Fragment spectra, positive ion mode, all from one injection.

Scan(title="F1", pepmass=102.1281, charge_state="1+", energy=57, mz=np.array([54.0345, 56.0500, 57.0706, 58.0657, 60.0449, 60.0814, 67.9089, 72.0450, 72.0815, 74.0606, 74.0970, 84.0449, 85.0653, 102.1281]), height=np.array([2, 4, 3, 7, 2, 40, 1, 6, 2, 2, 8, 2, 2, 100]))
Ion formula C6H16N+; adduct and structure open. Likely class: Organonitrogen compounds. This scan alone may not settle the call. tR 0.4 min.
Peak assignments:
- 57.0706 C4H9+ loss of C2H7N
- 58.0657 C3H8N+ loss of C3H8
- 60.0814 C3H10N+ loss of C3H6
- 72.0815 C4H10N+ loss of C2H6
- 74.0970 C4H12N+ loss of C2H4
- 102.1281 precursor

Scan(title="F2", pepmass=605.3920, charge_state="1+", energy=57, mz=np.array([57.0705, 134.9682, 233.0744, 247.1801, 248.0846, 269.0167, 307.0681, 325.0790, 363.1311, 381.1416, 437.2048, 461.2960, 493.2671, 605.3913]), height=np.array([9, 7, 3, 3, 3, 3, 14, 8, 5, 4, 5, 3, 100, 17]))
Likely formula C33H56N4O2S2 ([M+H]+, ion C33H57N4O2S2+). tR 0.4 min.
Peak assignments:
- 57.0705 C4H9+
- 134.9682 C2H3N2OS2+
- 325.0790 C13H17N4O2S2+
- 363.1311 C17H23N4OS2+
- 437.2048 C21H33N4O2S2+
- 493.2671 C25H41N4O2S2+
- 605.3913 precursor
Chance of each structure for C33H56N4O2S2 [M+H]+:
- CCCCCCCCSc1nc(Nc2cc(C(C)(C)C)c(O)c(C(C)(C)C)c2)nc(S(=O)CCCCCCCC)n1 (in silico): 0.17
- CCCCCCCCSc1nc(SCCCCCCCC)nc(N(O)c2cc(C(C)(C)C)c(O)c(C(C)(C)C)c2)n1: 0.04
- none of these: 0.79

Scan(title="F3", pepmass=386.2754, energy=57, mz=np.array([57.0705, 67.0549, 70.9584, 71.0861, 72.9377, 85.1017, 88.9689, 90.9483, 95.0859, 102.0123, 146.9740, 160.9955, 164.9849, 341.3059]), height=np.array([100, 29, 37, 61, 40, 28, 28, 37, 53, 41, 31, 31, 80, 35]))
Low-mass fragments fit 95.0859 C7H11+, 85.1017 C6H13+, 71.0861 C5H11+, 67.0549 C5H7+, 57.0705 C4H9+. No formula scored well. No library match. tR 0.4 min.

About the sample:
MS platform: Thermo Q Exactive HF hybrid Orbitrap
Run type: medium control
Dose: 20 µM
Medium: Brain Heart Infusion
Material: bacterial growth medium
This injection: chromatography: HILIC; ACQUITY UPLC BEH Amide (150 x 2.1mm,1.7um); factor: Hexachlorophene
Data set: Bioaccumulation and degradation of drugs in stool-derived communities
